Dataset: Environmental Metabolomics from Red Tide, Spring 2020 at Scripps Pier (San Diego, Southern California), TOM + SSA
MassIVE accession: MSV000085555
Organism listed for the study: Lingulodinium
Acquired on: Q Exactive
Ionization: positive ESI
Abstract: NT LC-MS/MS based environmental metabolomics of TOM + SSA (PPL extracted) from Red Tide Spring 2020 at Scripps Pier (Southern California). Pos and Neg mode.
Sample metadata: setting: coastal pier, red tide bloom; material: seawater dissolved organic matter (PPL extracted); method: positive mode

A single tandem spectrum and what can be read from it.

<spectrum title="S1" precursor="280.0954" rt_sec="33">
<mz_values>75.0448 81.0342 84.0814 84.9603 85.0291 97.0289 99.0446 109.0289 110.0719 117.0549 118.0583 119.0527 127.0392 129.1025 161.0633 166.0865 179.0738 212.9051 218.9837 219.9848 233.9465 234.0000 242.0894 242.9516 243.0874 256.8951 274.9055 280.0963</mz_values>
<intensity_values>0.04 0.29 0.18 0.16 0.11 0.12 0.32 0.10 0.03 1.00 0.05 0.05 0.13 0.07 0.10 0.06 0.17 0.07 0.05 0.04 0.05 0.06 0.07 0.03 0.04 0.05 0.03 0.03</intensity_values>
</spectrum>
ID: Low-mass fragments fit 129.1025 C6H13N2O+, 127.0392 C6H7O3+, 117.0549 C5H9O3+, 109.0289 C6H5O2+, 99.0446 C5H7O2+, 97.0289 C5H5O2+, 85.0291 C4H5O2+, 84.0814 C5H10N+, 81.0342 C5H5O+. Commonly read as 84.0814 (lysine or pipecolate immonium), though other structures fit.
